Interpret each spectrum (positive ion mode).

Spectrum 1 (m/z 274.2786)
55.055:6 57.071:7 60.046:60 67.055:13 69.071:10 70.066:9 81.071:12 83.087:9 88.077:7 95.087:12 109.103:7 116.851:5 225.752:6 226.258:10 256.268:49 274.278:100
Mass differences fit H2O to 256.268. By mass alone: 67.055 C5H7+. tR 386 s.

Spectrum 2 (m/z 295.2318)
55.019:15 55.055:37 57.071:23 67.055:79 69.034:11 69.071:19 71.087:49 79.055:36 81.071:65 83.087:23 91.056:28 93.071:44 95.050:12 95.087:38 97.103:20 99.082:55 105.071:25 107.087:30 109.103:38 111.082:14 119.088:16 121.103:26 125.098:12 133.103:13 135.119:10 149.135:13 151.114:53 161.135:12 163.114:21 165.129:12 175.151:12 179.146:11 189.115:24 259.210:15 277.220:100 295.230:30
Mass differences fit H2O to 277.220, 2 H2O to 259.210. By mass alone: 69.034 C4H5O+. tR 399 s.

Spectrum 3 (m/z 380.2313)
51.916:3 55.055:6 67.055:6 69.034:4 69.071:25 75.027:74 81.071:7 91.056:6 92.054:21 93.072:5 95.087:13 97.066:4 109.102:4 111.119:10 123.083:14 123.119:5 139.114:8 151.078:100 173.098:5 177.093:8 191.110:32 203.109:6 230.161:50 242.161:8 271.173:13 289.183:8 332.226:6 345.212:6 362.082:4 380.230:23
By mass alone: 67.055 C5H7+, 55.055 C4H7+. tR 389 s.

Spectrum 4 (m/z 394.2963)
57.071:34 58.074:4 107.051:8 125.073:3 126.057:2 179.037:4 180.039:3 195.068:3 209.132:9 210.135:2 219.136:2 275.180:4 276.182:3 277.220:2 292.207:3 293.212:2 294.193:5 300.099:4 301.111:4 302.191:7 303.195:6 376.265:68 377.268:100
Composition C23H40NO4+; not identified further. A better scan would help confirm this. tR 395 s.

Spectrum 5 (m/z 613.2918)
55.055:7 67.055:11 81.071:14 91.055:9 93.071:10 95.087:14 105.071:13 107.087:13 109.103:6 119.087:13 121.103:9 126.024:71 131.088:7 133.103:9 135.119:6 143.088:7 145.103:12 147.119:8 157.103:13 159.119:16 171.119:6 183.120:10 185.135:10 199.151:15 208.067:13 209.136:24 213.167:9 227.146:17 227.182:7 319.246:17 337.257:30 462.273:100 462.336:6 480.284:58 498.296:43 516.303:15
No confident match or formula. tR 395 s.

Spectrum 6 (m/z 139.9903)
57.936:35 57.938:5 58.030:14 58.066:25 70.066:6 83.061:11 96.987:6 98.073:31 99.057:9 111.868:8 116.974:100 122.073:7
Likely inorganic or metal-containing ion. A better scan would help confirm this. Confidence 0.74. tR 407 s.

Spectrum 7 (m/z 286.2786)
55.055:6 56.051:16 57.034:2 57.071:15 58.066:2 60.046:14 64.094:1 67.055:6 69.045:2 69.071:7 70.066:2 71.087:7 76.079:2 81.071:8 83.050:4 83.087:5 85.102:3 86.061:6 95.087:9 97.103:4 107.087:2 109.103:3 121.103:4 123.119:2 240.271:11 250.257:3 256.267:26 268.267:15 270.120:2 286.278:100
Mass differences fit H2O to 268.267, CH2O to 256.267, 2 H2O to 250.257. By mass alone: 83.050 C5H7O+, 71.087 C5H11+, 69.045 C3H5N2+, 57.034 C3H5O+, 55.055 C4H7+. tR 409 s.

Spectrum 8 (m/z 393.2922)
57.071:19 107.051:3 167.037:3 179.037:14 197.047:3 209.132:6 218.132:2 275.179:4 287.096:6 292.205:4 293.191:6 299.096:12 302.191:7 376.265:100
Mass differences fit NH3 to 376.265. Candidate ion formulas, none certain: C26H37N2O+ (51% of fragment height). Top candidate: [M+H]+ of C26H36N2O. Under C26H37N2O+: main product ions: 376.265 C26H34NO+, 293.191 C21H25O+, 209.132 C16H17+. tR 393 s.

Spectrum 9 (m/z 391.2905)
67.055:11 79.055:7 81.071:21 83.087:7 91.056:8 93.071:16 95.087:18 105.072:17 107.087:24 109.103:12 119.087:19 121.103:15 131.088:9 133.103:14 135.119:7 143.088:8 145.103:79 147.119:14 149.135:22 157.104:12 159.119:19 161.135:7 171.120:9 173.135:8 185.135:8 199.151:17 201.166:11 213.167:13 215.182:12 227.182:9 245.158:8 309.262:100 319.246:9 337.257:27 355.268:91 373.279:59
Tentative composition C21H40N2NaO3+. This ion alone may not settle the call. tR 394 s.

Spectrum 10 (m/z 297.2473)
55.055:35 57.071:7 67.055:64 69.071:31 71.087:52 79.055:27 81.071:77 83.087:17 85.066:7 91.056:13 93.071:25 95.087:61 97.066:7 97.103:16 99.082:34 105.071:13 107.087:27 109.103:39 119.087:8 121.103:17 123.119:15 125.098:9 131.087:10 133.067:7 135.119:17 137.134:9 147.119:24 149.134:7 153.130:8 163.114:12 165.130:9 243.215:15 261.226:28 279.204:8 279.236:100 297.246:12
Mass differences fit H2O to 279.236, 2 H2O to 261.226, 3 H2O to 243.215. By mass alone: 57.071 C4H9+. tR 406 s.

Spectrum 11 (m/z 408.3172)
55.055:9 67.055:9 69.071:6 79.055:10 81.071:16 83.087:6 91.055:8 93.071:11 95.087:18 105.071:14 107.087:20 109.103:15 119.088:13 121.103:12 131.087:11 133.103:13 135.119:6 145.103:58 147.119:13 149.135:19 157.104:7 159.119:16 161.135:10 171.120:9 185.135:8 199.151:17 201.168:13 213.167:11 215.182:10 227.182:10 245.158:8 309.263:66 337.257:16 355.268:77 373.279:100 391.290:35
Mass differences fit NH3 to 391.290, H2O + NH3 to 373.279. tR 394 s.

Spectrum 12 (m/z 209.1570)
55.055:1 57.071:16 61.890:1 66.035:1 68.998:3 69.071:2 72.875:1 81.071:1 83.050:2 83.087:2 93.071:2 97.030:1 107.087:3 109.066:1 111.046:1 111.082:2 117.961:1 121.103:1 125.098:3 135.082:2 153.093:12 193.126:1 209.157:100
Mass differences fit C4H8 to 153.093. tR 405 s.

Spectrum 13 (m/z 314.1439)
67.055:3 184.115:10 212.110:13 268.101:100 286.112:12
Mass differences fit C2H4 to 286.112, C2H6O to 268.101. Candidate ion formulas, none certain: C15H24NO4S+ (72% of fragment height). tR 392 s.

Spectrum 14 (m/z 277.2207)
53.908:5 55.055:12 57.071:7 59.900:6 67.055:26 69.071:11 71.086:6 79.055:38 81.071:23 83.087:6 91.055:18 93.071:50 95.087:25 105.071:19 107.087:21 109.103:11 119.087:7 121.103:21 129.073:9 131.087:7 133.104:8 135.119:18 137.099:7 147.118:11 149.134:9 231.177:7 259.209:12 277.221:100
Mass differences fit H2O to 259.209. By mass alone: 71.086 C5H11+. tR 398 s.

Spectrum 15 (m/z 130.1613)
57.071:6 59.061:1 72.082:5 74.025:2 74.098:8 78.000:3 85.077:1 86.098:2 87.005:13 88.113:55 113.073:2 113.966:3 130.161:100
Mass differences fit C3H6 to 88.113, C4H8 to 74.098. tR 406 s.

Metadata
Source: Mus musculus
Instrument: Q Exactive
Title: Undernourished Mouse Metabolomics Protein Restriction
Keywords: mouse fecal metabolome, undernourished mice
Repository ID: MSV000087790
